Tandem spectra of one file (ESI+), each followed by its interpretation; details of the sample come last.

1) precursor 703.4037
m/z = 93.0371; height = 1716
m/z = 125.0295; height = 1617
m/z = 132.0449; height = 1692; label = C8H6NO+
m/z = 183.1449; height = 1617
m/z = 185.1598; height = 2861
m/z = 186.1659; height = 2064
m/z = 213.0849; height = 4329
m/z = 265.1519; height = 2114
m/z = 302.0862; height = 1617
m/z = 325.6816; height = 1666
m/z = 326.1708; height = 10000; label = C15H24N3O5+
m/z = 327.1736; height = 2737
m/z = 328.1652; height = 1542; label = C18H22N3O3+
m/z = 335.0937; height = 1766
m/z = 373.1953; height = 1716
m/z = 411.2612; height = 2959
m/z = 412.2640; height = 1741; label = C17H38N3O8+
m/z = 439.2545; height = 3259
m/z = 474.1987; height = 1666; label = C22H28N5O7+
m/z = 510.3342; height = 2761
m/z = 538.3239; height = 3533
m/z = 703.4042; height = 3481; label = precursor
ID: Ion C35H55N6O9+, likely [M+H]+ of C35H54N6O9; structure open. This scan alone may not settle the call. tR 263 s.

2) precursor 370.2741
m/z = 81.0765; height = 501
m/z = 105.0629; height = 616
m/z = 113.0627; height = 440
m/z = 121.0593; height = 1223
m/z = 122.0622; height = 449
m/z = 134.0997; height = 580
m/z = 138.0872; height = 589
m/z = 148.9339; height = 449
m/z = 160.0333; height = 598
m/z = 174.1345; height = 431
m/z = 175.1143; height = 634
m/z = 177.1589; height = 422
m/z = 179.0558; height = 431
m/z = 193.7771; height = 748
m/z = 214.9176; height = 730
m/z = 217.1572; height = 3298; label = C15H21O+
m/z = 218.1573; height = 510
m/z = 233.1873; height = 10000; label = C16H25O+
m/z = 234.1910; height = 1759
m/z = 235.1956; height = 484
m/z = 333.1682; height = 572
m/z = 351.1955; height = 457
ID: Tentative composition C24H36NO2+. tR 325 s.

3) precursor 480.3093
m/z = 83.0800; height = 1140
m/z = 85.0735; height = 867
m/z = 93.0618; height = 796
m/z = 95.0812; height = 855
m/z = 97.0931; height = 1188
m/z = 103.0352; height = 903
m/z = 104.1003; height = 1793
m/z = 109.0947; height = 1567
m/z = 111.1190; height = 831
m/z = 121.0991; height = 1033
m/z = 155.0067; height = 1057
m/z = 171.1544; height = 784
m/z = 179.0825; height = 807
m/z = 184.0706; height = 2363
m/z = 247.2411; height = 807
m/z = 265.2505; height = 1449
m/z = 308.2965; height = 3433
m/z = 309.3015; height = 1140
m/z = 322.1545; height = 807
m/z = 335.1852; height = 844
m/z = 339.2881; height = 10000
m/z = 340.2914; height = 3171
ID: The ion is C23H47NO7P+. This scan alone may not settle the call. tR 411 s.

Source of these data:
Organism listed for the study: Homo sapiens
Instrument: maXis
Preparation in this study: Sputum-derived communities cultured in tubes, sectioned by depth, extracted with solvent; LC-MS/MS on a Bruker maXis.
Material: sputum culture section
Treatment: tobramycin
Study: 3D WinCF Tubes
MassIVE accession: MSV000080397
